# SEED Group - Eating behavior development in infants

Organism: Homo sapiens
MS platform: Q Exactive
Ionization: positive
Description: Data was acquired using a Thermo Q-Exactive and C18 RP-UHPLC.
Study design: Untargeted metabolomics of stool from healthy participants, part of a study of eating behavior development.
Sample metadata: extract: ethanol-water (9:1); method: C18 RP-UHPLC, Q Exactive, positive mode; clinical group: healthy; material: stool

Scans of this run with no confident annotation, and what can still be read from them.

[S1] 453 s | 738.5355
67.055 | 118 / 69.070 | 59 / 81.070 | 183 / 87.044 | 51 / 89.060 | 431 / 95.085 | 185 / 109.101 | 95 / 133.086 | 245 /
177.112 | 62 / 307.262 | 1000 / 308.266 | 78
Tentatively CCCCCC=CCC=CCCCCCCCC(=O)OCCOCCOCCOCCOCCOCCOCCOCCOCCOCCO or a related isomer (C38H72O12, [M+NH4]+).
Peak formulas, by exact mass: m/z 67.055 C5H7+; m/z 69.070 C5H9+; m/z 81.070 C6H9+; m/z 87.044 C4H7O2+; m/z 89.060 C4H9O2+; m/z 95.085 C7H11+; m/z 109.101 C8H13+; m/z 177.112 C8H17O4+; m/z 307.262 C20H35O2+
Structure candidates for C38H72O12 [M+NH4]+, most likely first: CCCCCC=CCC=CCCCCCCCC(=O)OCCOCCOCCOCCOCCOCCOCCOCCOCCOCCO 0.67; other 0.33

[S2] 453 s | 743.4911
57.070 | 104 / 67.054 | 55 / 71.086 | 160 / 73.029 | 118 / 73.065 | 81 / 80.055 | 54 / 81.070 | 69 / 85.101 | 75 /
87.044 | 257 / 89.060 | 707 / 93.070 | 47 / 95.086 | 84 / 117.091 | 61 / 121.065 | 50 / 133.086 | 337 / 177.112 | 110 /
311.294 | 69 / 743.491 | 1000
Tentatively CCCCCC=CCC=CCCCCCCCC(=O)OCCOCCOCCOCCOCCOCCOCCOCCOCCOCCO or a related isomer (C38H72O12, [M+Na]+). Another ion of the same compound would help confirm this.
Peak formulas, by exact mass: m/z 57.070 C4H9+; m/z 67.054 C5H7+; m/z 71.086 C5H11+; m/z 73.029 C3H5O2+; m/z 73.065 C4H9O+; m/z 81.070 C6H9+; m/z 85.101 C6H13+; m/z 87.044 C4H7O2+; m/z 89.060 C4H9O2+; m/z 93.070 C7H9+; m/z 95.086 C7H11+; m/z 117.091 C6H13O2+; m/z 121.065 C8H9O+; m/z 177.112 C8H17O4+; m/z 311.294 C20H39O2+; m/z 743.491 precursor

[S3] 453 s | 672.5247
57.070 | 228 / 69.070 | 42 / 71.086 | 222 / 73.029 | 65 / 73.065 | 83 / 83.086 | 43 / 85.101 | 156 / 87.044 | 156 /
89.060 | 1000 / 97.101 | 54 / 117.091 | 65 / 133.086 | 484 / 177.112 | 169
Tentatively CCCCCCCCCCCCCCOCCOCCOCCOCCOCCOCCOCCOCCOCCOCCO or a related isomer (C34H70O11, [M+NH4]+). Likely class: Organooxygen compounds.
Peak formulas, by exact mass: m/z 57.070 C4H9+; m/z 69.070 C5H9+; m/z 71.086 C5H11+; m/z 73.029 C3H5O2+; m/z 73.065 C4H9O+; m/z 83.086 C6H11+; m/z 85.101 C6H13+; m/z 87.044 C4H7O2+; m/z 89.060 C4H9O2+; m/z 97.101 C7H13+; m/z 117.091 C6H13O2+; m/z 177.112 C8H17O4+
Structure candidates for C34H70O11 [M+NH4]+, most likely first: CCCCCCCCCCCCCCOCCOCCOCCOCCOCCOCCOCCOCCOCCOCCO 0.58; other 0.42

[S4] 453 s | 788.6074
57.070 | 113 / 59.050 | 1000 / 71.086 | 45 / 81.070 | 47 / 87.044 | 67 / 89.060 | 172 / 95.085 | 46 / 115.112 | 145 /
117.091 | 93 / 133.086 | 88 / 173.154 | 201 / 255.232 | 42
Likely formula C40H82O13 ([M+NH4]+, ion C40H86NO13+). Likely class: Organooxygen compounds.
Peak formulas, by exact mass: m/z 57.070 C4H9+; m/z 59.050 C3H7O+; m/z 71.086 C5H11+; m/z 81.070 C6H9+; m/z 87.044 C4H7O2+; m/z 89.060 C4H9O2+; m/z 95.085 C7H11+; m/z 115.112 C7H15O+; m/z 117.091 C6H13O2+; m/z 173.154 C10H21O2+; m/z 255.232 C16H31O2+
Structure candidates for C40H82O13 [M+NH4]+, most likely first: CCCCOCC(C)OCC(C)OCC(C)OCC(C)OCC(C)OCC(C)OCC(C)OCC(C)OCC(C)OCC(C)OCC(C)OCC(C)O 0.40; CCCCOC(C)COC(C)COC(C)COC(C)COC(C)COC(C)COC(C)COC(C)COC(C)COC(C)COC(C)COC(C)CO 0.26; other 0.34

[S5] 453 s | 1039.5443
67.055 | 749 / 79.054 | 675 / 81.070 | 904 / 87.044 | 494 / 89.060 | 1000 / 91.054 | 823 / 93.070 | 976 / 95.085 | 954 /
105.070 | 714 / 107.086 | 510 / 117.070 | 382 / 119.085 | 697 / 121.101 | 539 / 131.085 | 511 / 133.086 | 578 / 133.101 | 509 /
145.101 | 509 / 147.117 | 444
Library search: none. Formula: undetermined. By mass alone: 147.117 C11H15+, 145.101 C11H13+, 131.085 C10H11+, 121.101 C9H13+, 119.085 C9H11+, 117.070 C9H9+, 107.086 C8H11+, 105.070 C8H9+, 95.085 C7H11+, 93.070 C7H9+, 91.054 C7H7+, 89.060 C4H9O2+, 87.044 C4H7O2+, 81.070 C6H9+, 79.054 C6H7+, 67.055 C5H7+.

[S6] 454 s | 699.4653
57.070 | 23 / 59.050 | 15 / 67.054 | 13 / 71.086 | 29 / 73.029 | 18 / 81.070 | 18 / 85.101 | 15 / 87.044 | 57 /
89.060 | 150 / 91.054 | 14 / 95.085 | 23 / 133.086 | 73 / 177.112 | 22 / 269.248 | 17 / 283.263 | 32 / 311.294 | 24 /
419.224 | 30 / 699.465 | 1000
Likely formula C36H68O11 ([M+Na]+, ion C36H68NaO11+). Another ion of the same compound would help confirm this.
Peak formulas, by exact mass: m/z 57.070 C4H9+; m/z 59.050 C3H7O+; m/z 67.054 C5H7+; m/z 71.086 C5H11+; m/z 73.029 C3H5O2+; m/z 81.070 C6H9+; m/z 85.101 C6H13+; m/z 87.044 C4H7O2+; m/z 89.060 C4H9O2+; m/z 91.054 C7H7+; m/z 95.085 C7H11+; m/z 177.112 C8H17O4+; m/z 269.248 C17H33O2+; m/z 283.263 C18H35O2+; m/z 311.294 C20H39O2+; m/z 419.224 C18H36NaO9+; m/z 699.465 precursor

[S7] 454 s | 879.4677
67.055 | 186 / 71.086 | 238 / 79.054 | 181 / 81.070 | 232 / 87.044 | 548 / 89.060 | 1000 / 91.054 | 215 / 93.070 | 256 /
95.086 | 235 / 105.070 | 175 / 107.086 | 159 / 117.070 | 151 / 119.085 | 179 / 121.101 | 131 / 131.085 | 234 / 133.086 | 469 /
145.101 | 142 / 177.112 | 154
Ion formula probably C44H72NaO16+. Another ion of the same compound would help confirm this.
Peak formulas, by exact mass: m/z 67.055 C5H7+; m/z 71.086 C5H11+; m/z 79.054 C6H7+; m/z 81.070 C6H9+; m/z 87.044 C4H7O2+; m/z 89.060 C4H9O2+; m/z 91.054 C7H7+; m/z 93.070 C7H9+; m/z 95.086 C7H11+; m/z 105.070 C8H9+; m/z 107.086 C8H11+; m/z 117.070 C9H9+; m/z 119.085 C9H11+; m/z 121.101 C9H13+; m/z 131.085 C10H11+; m/z 145.101 C11H13+; m/z 177.112 C8H17O4+

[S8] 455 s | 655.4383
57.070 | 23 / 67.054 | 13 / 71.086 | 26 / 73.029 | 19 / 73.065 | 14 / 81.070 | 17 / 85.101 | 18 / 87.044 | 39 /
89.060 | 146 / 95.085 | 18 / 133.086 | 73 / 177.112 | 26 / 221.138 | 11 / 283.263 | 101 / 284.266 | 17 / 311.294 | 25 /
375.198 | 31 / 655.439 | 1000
Likely formula C34H64O10 ([M+Na]+, ion C34H64NaO10+). Another ion of the same compound would help confirm this.
Peak formulas, by exact mass: m/z 57.070 C4H9+; m/z 67.054 C5H7+; m/z 71.086 C5H11+; m/z 73.029 C3H5O2+; m/z 73.065 C4H9O+; m/z 81.070 C6H9+; m/z 85.101 C6H13+; m/z 87.044 C4H7O2+; m/z 95.085 C7H11+; m/z 283.263 C18H35O2+; m/z 311.294 C20H39O2+; m/z 375.198 C16H32NaO8+; m/z 655.439 precursor
